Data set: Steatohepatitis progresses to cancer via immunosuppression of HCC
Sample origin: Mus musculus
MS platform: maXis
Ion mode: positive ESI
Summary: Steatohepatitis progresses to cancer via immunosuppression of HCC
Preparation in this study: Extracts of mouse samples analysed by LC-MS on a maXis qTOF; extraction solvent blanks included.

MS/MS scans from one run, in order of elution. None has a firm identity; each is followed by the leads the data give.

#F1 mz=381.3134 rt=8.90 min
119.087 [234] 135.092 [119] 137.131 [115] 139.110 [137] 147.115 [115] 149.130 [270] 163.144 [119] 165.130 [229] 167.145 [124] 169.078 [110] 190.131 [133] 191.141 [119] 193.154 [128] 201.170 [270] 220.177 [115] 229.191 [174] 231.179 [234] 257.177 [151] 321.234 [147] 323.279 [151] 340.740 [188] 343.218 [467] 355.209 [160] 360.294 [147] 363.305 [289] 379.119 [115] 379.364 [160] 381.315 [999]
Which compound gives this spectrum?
Tentative composition C27H41O+. A better scan would help confirm this. Much of the strong signal is not assigned to this ion.

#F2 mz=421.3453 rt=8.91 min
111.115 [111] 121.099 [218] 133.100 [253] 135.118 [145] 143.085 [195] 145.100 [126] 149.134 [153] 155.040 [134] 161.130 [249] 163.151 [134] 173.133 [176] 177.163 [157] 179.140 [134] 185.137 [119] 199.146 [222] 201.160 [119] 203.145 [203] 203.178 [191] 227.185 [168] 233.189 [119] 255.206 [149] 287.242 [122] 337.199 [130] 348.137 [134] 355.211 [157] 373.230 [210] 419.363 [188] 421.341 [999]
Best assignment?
Tentative composition C30H45O+.

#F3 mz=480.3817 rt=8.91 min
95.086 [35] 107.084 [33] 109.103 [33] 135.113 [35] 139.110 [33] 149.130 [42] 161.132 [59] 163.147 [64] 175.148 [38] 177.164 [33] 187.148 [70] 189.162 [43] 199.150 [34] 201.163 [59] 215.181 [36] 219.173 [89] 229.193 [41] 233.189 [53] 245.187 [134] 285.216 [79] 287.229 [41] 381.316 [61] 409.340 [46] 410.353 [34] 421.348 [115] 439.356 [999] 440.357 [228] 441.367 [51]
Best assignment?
Tentative composition C32H50NO2+. Another ion of the same compound would help confirm this. Confidence 0.90.
Annotated peaks: 161.132 = C12H17+; 163.147 = C12H19+; 187.148 = C14H19+; 189.162 = C14H21+; 201.163 = C15H21+; 219.173 = C15H23O+; 229.193 = C17H25+; 233.189 = C16H25O+; 245.187 = C17H25O+; 381.316 = C27H41O+ (C5H9NO lost); 421.348 = C30H45O+ (C2H5NO lost); 439.356 = C30H47O2+ (C2H3N lost); 441.367 = C30H49O2+ (C2HN lost)

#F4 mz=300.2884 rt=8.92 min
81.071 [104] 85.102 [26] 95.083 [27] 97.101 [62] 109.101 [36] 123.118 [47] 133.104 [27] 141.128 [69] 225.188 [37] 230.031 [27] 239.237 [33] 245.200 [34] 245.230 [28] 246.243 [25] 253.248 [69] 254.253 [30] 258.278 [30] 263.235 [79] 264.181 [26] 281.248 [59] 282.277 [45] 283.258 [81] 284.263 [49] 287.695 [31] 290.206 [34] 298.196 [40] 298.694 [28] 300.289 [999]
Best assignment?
Ion formula C18H38NO2+; adduct and structure open.

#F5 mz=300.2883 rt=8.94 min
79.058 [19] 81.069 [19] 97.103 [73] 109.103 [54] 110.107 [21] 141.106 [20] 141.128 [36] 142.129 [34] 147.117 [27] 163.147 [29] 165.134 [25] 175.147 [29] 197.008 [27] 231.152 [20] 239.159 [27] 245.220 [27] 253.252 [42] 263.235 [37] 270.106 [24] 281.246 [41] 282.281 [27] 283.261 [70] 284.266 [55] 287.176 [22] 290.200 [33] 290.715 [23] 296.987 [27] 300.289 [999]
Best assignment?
Ion formula C18H38NO2+; adduct and structure open.

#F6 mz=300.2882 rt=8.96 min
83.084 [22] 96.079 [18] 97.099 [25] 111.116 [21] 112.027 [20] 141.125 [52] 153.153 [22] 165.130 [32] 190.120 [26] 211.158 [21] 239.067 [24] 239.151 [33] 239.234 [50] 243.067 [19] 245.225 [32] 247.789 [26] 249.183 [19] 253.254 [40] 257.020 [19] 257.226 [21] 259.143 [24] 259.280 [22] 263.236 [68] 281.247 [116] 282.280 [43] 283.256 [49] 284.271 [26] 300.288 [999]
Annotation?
Ion formula C18H38NO2+; adduct and structure open.

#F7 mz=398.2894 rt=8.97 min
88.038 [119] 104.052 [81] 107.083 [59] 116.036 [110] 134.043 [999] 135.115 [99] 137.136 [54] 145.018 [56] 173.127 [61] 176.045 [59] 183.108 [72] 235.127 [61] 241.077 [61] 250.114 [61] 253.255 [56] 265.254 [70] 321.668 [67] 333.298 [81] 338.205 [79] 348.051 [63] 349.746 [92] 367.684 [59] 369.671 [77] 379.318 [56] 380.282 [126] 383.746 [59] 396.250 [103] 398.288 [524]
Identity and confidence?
Tentatively the lipid FA 18:1 amide of aspartic acid (C22H39NO5, [M+H]+). Confidence 0.58.
Annotated peaks: 88.038 = C3H6NO2+; 134.043 = C4H8NO4+; 398.288 = precursor

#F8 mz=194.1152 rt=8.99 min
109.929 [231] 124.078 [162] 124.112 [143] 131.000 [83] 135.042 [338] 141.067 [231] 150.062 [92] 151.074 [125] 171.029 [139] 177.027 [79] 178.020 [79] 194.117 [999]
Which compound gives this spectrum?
Tentative composition C11H16NO2+. A better scan would help confirm this.

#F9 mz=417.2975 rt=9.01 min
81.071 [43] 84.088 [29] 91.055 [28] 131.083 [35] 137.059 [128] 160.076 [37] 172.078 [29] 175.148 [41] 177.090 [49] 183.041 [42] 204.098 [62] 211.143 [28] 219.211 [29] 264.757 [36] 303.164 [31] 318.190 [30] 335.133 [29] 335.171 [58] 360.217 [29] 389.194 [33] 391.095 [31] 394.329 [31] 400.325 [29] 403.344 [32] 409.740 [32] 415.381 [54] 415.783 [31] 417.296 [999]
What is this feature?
Fragments with one fitting formula: 91.055 C7H7+, 81.071 C6H9+. Possible markers: 91.055 (benzyl or tropylium).

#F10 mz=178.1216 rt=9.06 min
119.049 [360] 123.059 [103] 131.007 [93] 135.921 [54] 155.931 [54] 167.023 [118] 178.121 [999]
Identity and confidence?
Tentative composition C11H16NO+.

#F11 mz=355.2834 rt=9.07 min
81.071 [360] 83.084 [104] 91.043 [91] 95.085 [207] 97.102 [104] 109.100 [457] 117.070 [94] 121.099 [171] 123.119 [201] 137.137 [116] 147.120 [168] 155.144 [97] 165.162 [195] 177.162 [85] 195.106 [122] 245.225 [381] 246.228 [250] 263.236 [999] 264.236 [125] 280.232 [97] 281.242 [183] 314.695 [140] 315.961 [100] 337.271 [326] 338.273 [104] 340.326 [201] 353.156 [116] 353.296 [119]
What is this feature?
Tentatively the lipid MG 18:2 (C21H38O4, [M+H]+). A better scan would help confirm this. Confidence 0.54.
Annotated peaks: 81.071 = C6H9+; 83.084 = C6H11+; 95.085 = C7H11+; 97.102 = C7H13+; 109.100 = C8H13+; 117.070 = C9H9+; 155.144 = C10H19O+; 165.162 = C12H21+; 177.162 = C13H21+; 245.225 = C18H29+; 263.236 = C18H31O+ (C3H8O3 lost); 337.271 = C21H37O3+ (H2O lost)

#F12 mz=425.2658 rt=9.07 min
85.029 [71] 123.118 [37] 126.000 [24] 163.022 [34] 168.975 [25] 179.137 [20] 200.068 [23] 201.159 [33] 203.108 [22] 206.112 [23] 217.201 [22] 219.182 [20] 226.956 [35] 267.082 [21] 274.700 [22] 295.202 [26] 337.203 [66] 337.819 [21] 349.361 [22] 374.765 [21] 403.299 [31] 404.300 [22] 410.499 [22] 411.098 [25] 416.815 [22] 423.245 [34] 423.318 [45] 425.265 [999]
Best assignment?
Tentative composition C25H38NaO4+. Another ion of the same compound would help confirm this.

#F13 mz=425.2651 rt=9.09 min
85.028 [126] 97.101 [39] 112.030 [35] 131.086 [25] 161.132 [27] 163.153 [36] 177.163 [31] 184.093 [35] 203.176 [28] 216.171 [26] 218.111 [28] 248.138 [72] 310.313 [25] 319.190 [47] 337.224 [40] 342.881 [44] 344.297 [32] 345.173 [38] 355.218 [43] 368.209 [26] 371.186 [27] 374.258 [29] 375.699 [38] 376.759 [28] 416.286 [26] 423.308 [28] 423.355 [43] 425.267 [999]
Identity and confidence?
Ion formula C25H38NaO4+; adduct and structure open. Another ion of the same compound would help confirm this.

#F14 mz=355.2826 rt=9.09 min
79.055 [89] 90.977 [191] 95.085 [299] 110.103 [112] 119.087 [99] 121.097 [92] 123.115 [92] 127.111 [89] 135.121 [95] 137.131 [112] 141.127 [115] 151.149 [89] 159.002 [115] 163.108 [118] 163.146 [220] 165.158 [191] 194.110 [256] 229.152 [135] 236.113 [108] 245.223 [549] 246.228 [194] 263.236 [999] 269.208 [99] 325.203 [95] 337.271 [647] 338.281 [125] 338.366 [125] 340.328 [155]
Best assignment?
Probably MG 18:2, C21H38O4, as [M+H]+. Confidence 0.89.
Annotated peaks: 79.055 = C6H7+; 95.085 = C7H11+; 123.115 = C9H15+; 127.111 = C8H15O+; 137.131 = C10H17+; 141.127 = C9H17O+; 163.146 = C12H19+; 263.236 = C18H31O+ (C3H8O3 lost); 269.208 = C16H29O3+ (C5H10O lost); 337.271 = C21H37O3+ (H2O lost)

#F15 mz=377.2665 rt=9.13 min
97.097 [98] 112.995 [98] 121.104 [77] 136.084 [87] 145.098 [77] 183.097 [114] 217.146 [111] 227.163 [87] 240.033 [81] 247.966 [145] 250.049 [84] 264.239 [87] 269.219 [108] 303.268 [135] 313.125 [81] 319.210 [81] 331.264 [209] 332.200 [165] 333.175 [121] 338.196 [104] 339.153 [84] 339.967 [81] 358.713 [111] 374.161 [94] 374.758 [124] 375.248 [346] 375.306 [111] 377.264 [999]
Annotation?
Ion formula C21H38NaO4+; adduct and structure open. Another ion of the same compound would help confirm this.
